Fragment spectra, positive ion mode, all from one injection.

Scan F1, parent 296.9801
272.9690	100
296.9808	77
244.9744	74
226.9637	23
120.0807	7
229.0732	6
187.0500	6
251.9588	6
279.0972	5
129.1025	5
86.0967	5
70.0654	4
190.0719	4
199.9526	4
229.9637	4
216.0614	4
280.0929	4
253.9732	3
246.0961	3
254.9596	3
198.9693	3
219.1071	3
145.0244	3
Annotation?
Reads as inorganic or metal-containing ion. Confidence 0.80. RT 131 s.

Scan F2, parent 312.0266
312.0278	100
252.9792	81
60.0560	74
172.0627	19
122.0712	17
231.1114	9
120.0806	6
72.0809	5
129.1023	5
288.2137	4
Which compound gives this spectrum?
Small ions: 122.0712 C6H8N3+, 120.0806 C8H10N+, 72.0809 C4H10N+. RT 126 s.

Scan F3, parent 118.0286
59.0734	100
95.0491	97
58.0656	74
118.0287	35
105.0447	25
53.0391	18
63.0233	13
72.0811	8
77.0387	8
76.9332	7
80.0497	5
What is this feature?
Ion formula probably C7H4NO+. This ion alone may not settle the call. RT 41 s.

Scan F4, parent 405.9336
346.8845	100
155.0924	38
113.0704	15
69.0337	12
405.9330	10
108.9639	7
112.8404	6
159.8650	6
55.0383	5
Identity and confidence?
Small ions: 155.0924 C6H11N4O+, 69.0337 C4H5O+. RT 95 s.

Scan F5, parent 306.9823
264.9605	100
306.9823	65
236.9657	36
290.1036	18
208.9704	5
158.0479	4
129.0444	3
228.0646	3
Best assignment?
Ion formula probably C11H8BrN4O2+. This ion alone may not settle the call. Confidence 0.86. RT 129 s.
Peak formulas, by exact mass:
306.9823 C11H8BrN4O2+ precursor
264.9605 C10H6BrN2O2+
236.9657 C9H6BrN2O+
208.9704 C8H6BrN2+

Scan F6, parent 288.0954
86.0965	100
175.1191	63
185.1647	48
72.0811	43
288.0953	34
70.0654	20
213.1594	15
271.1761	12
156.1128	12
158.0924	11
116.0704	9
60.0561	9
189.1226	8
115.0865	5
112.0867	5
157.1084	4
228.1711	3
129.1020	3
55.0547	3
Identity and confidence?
Ion formula probably C12H15N3NaO4+. This ion alone may not settle the call. Confidence 0.66. RT 37 s.
Peak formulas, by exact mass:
288.0953 C12H15N3NaO4+ precursor
158.0924 C6H12N3O2+
116.0704 C5H10NO2+
115.0865 C5H11N2O+
112.0867 C5H10N3+
86.0965 C5H12N+
72.0811 C4H10N+
70.0654 C4H8N+

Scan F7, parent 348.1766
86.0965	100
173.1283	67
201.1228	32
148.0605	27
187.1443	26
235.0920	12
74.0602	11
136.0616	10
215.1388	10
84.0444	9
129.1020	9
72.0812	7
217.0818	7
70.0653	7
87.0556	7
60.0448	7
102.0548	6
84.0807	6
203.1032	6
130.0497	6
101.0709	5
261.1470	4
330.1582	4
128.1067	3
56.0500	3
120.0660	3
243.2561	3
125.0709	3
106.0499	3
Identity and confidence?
Ion C14H26N3O7+, likely [M+H]+ of C14H25N3O7; structure open. Likely class: Polypeptides. Confidence 0.98. RT 30 s.
Peak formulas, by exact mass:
235.0920 C8H15N2O6+
217.0818 C8H13N2O5+
215.1388 C10H19N2O3+
203.1032 C8H15N2O4+
201.1228 C9H17N2O3+
187.1443 C9H19N2O2+
173.1283 C8H17N2O2+
148.0605 C5H10NO4+
130.0497 C5H8NO3+
129.1020 C6H13N2O+
102.0548 C4H8NO2+
101.0709 C4H9N2O+
87.0556 C3H7N2O+
86.0965 C5H12N+
84.0807 C5H10N+
84.0444 C4H6NO+
74.0602 C3H8NO+
72.0812 C4H10N+
70.0653 C4H8N+
60.0448 C2H6NO+
Chance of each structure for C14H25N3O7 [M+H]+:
0.17 Leu-Ser-Glu, CC(C)CC(N)C(=O)NC(CO)C(=O)NC(CCC(=O)O)C(=O)O
0.83 not listed

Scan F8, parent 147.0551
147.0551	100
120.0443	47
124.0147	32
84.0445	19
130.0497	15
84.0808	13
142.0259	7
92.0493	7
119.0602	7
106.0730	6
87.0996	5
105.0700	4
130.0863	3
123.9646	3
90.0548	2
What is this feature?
Ion formula probably C8H7N2O+. Possibly formed in the source. RT 42 s.

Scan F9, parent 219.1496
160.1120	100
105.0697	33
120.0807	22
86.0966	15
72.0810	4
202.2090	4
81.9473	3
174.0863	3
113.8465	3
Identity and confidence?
Ion formula probably C13H19N2O+. Confidence 0.75. RT 53 s.
Peak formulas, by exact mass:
160.1120 C11H14N+
120.0807 C8H10N+
105.0697 C8H9+
86.0966 C5H12N+
72.0810 C4H10N+

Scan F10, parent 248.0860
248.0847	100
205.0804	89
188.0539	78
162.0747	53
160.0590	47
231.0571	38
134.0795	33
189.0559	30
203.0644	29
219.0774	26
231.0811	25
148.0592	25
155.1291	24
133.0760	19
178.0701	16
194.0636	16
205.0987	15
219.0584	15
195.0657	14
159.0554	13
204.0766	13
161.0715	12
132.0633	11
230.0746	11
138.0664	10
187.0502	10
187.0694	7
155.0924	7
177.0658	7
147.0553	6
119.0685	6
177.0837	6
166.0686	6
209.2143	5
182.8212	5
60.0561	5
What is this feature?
The ion is C11H11N4O3+. The selected precursor is its M+1 isotope peak. RT 77 s.

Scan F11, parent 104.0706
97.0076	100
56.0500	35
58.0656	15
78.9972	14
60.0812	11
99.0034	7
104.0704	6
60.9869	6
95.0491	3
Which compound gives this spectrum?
Ion C4H10NO2+, likely [M+H]+ of C4H9NO2; structure open. RT 50 s.

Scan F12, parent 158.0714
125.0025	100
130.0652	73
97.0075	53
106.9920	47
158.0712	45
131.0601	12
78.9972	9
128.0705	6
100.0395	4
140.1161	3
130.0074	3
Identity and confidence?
Ion formula probably C9H8N3+. This ion alone may not settle the call. RT 49 s.

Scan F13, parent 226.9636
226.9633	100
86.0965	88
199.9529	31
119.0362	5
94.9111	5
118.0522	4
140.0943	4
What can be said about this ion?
Precursor loses HCN to 199.9529. RT 128 s.

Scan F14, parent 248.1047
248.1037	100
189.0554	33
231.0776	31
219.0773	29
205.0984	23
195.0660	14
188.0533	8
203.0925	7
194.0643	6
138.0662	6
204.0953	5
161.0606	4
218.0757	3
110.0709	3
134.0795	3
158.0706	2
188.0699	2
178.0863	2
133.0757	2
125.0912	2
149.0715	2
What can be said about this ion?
Likely calcium adduct ion: CaC9H19N3ONa+. Confidence 0.55. RT 61 s.

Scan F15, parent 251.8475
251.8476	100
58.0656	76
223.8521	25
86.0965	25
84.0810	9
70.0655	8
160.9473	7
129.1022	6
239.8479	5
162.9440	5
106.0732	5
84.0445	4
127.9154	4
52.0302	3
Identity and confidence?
Precursor loses CO to 223.8521. RT 122 s.

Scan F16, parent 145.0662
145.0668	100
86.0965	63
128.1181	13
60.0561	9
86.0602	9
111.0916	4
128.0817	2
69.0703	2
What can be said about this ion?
Not annotated. RT 17 s.

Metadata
Source given for the study: environmental samples
Instrument: Q Exactive
Preparation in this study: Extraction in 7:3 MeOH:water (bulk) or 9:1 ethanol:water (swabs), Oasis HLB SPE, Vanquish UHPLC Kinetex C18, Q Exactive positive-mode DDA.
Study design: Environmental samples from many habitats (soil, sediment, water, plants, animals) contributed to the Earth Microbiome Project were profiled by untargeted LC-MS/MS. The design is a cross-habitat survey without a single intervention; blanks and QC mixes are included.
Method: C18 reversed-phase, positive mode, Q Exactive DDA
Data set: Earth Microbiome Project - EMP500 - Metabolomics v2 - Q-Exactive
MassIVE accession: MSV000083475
